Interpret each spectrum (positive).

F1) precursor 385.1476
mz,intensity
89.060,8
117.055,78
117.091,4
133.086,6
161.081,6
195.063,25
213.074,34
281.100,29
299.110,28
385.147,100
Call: Tentatively CC(O)CC(=O)OC(C)CC(=O)OC(C)CC(=O)OC(C)CC(=O)O (C16H26O9, [M+Na]+). tR 6.2 min.
Peak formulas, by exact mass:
  m/z 89.060 C4H9O2+
  m/z 117.055 C5H9O3+
  m/z 117.091 C6H13O2+
  m/z 133.086 C6H13O3+
  m/z 161.081 C7H13O4+
  m/z 195.063 C8H12NaO4+ (loss of C8H14O5)
  m/z 213.074 C8H14NaO5+ (loss of C8H12O4)
  m/z 281.100 C12H18NaO6+ (loss of C4H8O3)
  m/z 299.110 C12H20NaO7+ (loss of C4H6O2)
  m/z 385.147 C16H26NaO9+ precursor
Structure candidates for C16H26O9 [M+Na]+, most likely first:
  0.56 CC(O)CC(=O)OC(C)CC(=O)OC(C)CC(=O)OC(C)CC(=O)O
  0.44 something else

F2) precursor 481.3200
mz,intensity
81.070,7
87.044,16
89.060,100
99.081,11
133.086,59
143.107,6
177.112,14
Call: Small ions: 143.107 C8H15O2+, 133.086 C6H13O3+, 99.081 C6H11O+, 89.060 C4H9O2+, 87.044 C4H7O2+, 81.070 C6H9+. Possible markers: 133.086 (polyethylene glycol unit), 89.060 (polyethylene glycol unit). Tentative formulas, best first: C24H49O7S+ (score 0.38, explains 89%). tR 6.2 min.

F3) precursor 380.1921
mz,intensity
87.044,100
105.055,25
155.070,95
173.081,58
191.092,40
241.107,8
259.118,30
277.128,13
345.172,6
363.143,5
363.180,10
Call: Likely CC(O)CC(=O)OC(C)CC(=O)OC(C)CC(=O)OC(C)CC(=O)O (C16H26O9, [M+NH4]+). Likely class: Carboxylic acids and derivatives. tR 6.2 min.
Peak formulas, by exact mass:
  m/z 87.044 C4H7O2+
  m/z 105.055 C4H9O3+
  m/z 155.070 C8H11O3+
  m/z 173.081 C8H13O4+
  m/z 191.092 C8H15O5+ (loss of C8H15NO4)
  m/z 259.118 C12H19O6+ (loss of C4H11NO3)
  m/z 277.128 C12H21O7+ (loss of C4H9NO2)
Structure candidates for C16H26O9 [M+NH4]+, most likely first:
  0.71 CC(O)CC(=O)OC(C)CC(=O)OC(C)CC(=O)OC(C)CC(=O)O
  0.29 something else

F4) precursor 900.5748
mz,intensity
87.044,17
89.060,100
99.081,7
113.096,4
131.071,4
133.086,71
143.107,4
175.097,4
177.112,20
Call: Ion formula probably C40H86NO20+. tR 6.1 min.
Peak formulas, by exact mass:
  m/z 87.044 C4H7O2+
  m/z 89.060 C4H9O2+
  m/z 99.081 C6H11O+
  m/z 113.096 C7H13O+
  m/z 131.071 C6H11O3+
  m/z 133.086 C6H13O3+
  m/z 143.107 C8H15O2+
  m/z 175.097 C8H15O4+
  m/z 177.112 C8H17O4+

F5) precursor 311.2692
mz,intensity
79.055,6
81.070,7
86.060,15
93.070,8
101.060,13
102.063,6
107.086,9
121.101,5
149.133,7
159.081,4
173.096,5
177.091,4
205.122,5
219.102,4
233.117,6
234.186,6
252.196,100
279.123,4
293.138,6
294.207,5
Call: Composition C18H35N2O2+; not identified further. This scan alone may not settle the call. tR 6.1 min.
Peak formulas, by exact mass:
  m/z 79.055 C6H7+
  m/z 81.070 C6H9+
  m/z 86.060 C4H8NO+
  m/z 93.070 C7H9+
  m/z 101.060 C5H9O2+
  m/z 107.086 C8H11+
  m/z 121.101 C9H13+ (loss of C9H22N2O2)
  m/z 149.133 C11H17+ (loss of C7H18N2O2)
  m/z 159.081 C11H11O+ (loss of C7H24N2O)
  m/z 234.186 C15H24NO+ (loss of C3H11NO)
  m/z 252.196 C15H26NO2+ (loss of C3H9N)

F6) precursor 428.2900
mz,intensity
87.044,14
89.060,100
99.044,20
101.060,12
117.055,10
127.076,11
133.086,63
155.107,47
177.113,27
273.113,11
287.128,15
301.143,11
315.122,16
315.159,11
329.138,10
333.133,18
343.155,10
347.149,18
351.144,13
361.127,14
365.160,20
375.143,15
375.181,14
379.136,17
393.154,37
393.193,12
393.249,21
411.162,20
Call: Small ions: 155.107 C9H15O2+, 133.086 C6H13O3+, 127.076 C7H11O2+, 117.055 C5H9O3+, 101.060 C5H9O2+, 99.044 C5H7O2+, 89.060 C4H9O2+, 87.044 C4H7O2+. Possible markers: 133.086 (polyethylene glycol unit), 89.060 (polyethylene glycol unit). tR 6.1 min.

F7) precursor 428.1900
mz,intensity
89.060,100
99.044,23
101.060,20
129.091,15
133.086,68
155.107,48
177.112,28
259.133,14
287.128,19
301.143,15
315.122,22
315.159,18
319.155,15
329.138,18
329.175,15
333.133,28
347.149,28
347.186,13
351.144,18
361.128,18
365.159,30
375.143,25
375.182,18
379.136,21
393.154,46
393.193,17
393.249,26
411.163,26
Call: Mass differences fit NH3 to 411.163, H2O + NH3 to 393.154. Small ions: 155.107 C9H15O2+, 133.086 C6H13O3+, 129.091 C7H13O2+, 101.060 C5H9O2+, 99.044 C5H7O2+, 89.060 C4H9O2+. Possible markers: 133.086 (polyethylene glycol unit), 89.060 (polyethylene glycol unit). tR 6.1 min.

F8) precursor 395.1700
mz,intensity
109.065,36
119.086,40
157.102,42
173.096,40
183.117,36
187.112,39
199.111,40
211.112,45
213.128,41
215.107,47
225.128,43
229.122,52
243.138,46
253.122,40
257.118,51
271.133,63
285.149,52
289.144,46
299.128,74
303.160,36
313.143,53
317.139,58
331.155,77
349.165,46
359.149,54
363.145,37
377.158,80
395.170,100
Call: Ion C20H27O8+, likely [M+H]+ of C20H26O8; structure open. tR 6.1 min.
Peak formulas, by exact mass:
  m/z 109.065 C7H9O+
  m/z 119.086 C9H11+
  m/z 157.102 C12H13+
  m/z 173.096 C12H13O+
  m/z 183.117 C14H15+
  m/z 187.112 C13H15O+
  m/z 199.111 C14H15O+ (loss of C6H12O7)
  m/z 211.112 C15H15O+ (loss of C5H12O7)
  m/z 213.128 C15H17O+ (loss of C5H10O7)
  m/z 215.107 C14H15O2+ (loss of C6H12O6)
  m/z 225.128 C16H17O+ (loss of C4H10O7)
  m/z 229.122 C15H17O2+ (loss of C5H10O6)
  m/z 243.138 C16H19O2+ (loss of C4H8O6)
  m/z 253.122 C17H17O2+ (loss of C3H10O6)
  m/z 257.118 C16H17O3+ (loss of C4H10O5)
  m/z 271.133 C17H19O3+ (loss of C3H8O5)
  m/z 285.149 C18H21O3+ (loss of C2H6O5)
  m/z 289.144 C17H21O4+ (loss of C3H6O4)
  m/z 299.128 C18H19O4+ (loss of C2H8O4)
  m/z 303.160 C18H23O4+ (loss of C2H4O4)
  m/z 313.143 C19H21O4+ (loss of CH6O4)
  m/z 317.139 C18H21O5+ (loss of C2H6O3)
  m/z 331.155 C19H23O5+ (loss of CH2O2 + H2O)
  m/z 349.165 C19H25O6+ (loss of CH2O2)
  m/z 359.149 C20H23O6+ (loss of 2 H2O)
  m/z 363.145 C19H23O7+ (loss of CH4O)
  m/z 395.170 C20H27O8+ precursor

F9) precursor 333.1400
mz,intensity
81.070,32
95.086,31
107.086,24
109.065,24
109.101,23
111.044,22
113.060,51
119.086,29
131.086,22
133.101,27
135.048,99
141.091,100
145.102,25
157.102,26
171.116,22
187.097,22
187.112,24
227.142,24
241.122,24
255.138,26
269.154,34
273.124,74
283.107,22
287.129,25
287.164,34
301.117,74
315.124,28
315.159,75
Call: Likely metal adduct ion. tR 6.2 min.

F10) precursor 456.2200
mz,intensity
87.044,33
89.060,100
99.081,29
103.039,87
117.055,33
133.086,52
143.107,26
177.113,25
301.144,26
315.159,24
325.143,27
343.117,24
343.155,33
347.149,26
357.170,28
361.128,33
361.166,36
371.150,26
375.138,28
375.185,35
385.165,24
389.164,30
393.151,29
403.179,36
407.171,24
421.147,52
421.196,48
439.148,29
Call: Small ions: 143.107 C8H15O2+, 133.086 C6H13O3+, 117.055 C5H9O3+, 103.039 C4H7O3+, 99.081 C6H11O+, 89.060 C4H9O2+, 87.044 C4H7O2+. Possible markers: 133.086 (polyethylene glycol unit), 89.060 (polyethylene glycol unit). tR 6.1 min.

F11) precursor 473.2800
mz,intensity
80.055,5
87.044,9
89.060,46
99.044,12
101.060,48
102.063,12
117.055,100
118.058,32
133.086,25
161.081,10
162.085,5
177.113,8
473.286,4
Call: Ion formula probably C20H42NO11+. What was isolated is the M+1 isotope of that ion. tR 6.1 min.

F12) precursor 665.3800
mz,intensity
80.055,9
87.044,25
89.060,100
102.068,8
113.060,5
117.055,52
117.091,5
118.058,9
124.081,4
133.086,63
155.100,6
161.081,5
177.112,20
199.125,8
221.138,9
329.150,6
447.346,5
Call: Ion C28H58NO16+, likely [M+NH4]+ of C28H54O16; structure open. Likely class: Carboxylic acids and derivatives. What was isolated is the M+1 isotope of that ion. tR 6.0 min.

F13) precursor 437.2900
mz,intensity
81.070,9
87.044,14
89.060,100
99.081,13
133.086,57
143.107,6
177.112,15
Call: Ion formula probably C25H41O6+. This scan alone may not settle the call. tR 6.0 min.
Peak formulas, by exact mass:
  m/z 81.070 C6H9+
  m/z 87.044 C4H7O2+
  m/z 99.081 C6H11O+
  m/z 143.107 C8H15O2+

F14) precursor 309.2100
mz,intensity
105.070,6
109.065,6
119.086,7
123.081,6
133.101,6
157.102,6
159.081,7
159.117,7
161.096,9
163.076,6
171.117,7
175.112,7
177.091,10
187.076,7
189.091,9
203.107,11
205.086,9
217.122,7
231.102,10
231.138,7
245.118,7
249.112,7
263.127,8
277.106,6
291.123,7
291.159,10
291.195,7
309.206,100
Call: Probably not a sample metabolite as such: calcium adduct ion, CaC17H33O2+. tR 6.1 min.

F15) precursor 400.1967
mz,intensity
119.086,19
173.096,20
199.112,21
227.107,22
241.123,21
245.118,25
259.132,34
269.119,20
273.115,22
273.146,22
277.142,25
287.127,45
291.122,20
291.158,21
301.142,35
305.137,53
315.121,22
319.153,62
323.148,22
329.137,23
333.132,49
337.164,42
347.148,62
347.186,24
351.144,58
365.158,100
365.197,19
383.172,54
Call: Composition C19H30NO8+; not identified further. This scan alone may not settle the call. tR 6.1 min.

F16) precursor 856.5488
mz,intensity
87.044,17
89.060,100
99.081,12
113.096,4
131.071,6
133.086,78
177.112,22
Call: Ion formula probably C38H82NO19+. Likely class: Organooxygen compounds. tR 6.1 min.
Peak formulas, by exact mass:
  m/z 87.044 C4H7O2+
  m/z 89.060 C4H9O2+
  m/z 99.081 C6H11O+
  m/z 113.096 C7H13O+
  m/z 131.071 C6H11O3+
  m/z 133.086 C6H13O3+
  m/z 177.112 C8H17O4+
Structure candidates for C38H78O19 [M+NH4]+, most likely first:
  0.08 CCC(CO)(COCCOCCOCCOCCOCCOCCOCCOCCO)COCCOCCOCCOCCOCCOCCOCCOCCO (in silico)
  0.04 OCCOCCOCCOCCOCCOCCOCCOCCOCCCCOCCOCCOCCOCCOCCOCCOCCOCCOCCO
  0.88 something else

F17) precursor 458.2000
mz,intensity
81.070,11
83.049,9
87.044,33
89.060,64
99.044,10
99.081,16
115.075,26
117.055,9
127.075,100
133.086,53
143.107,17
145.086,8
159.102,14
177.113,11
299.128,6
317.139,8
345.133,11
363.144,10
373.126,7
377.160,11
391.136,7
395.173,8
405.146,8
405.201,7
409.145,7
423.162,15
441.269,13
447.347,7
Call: Small ions: 159.102 C8H15O3+, 145.086 C7H13O3+, 143.107 C8H15O2+, 133.086 C6H13O3+, 127.075 C7H11O2+, 117.055 C5H9O3+, 115.075 C6H11O2+, 99.081 C6H11O+, 99.044 C5H7O2+, 89.060 C4H9O2+, 87.044 C4H7O2+, 83.049 C5H7O+, 81.070 C6H9+. Possible markers: 133.086 (polyethylene glycol unit), 89.060 (polyethylene glycol unit). tR 6.0 min.

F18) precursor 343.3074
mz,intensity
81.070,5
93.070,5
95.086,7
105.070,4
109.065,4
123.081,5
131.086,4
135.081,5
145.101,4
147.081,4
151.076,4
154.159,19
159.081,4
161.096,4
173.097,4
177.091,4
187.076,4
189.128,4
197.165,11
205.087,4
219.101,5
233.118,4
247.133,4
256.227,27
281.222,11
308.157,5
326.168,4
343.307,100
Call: Small ions: 154.159 C10H20N+, 135.081 C9H11O+, 131.086 C10H11+, 123.081 C8H11O+, 109.065 C7H9O+, 105.070 C8H9+, 95.086 C7H11+, 93.070 C7H9+, 81.070 C6H9+. Tentative formulas, best first: C18H39N4O2+ (score 0.25, explains 77%). tR 6.2 min.

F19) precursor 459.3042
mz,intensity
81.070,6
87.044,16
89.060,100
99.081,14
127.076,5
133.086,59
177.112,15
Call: Small ions: 133.086 C6H13O3+, 99.081 C6H11O+, 89.060 C4H9O2+, 87.044 C4H7O2+, 81.070 C6H9+. Possible markers: 133.086 (polyethylene glycol unit), 89.060 (polyethylene glycol unit). tR 6.0 min.

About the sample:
Source given for the study: environmental samples
Mass spectrometer: Q Exactive
Study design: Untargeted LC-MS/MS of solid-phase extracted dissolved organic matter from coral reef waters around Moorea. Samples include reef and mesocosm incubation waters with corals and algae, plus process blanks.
Setting: coral reef, Moorea
Material: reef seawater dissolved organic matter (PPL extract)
Extract: solid-phase extraction (PPL)
Dataset: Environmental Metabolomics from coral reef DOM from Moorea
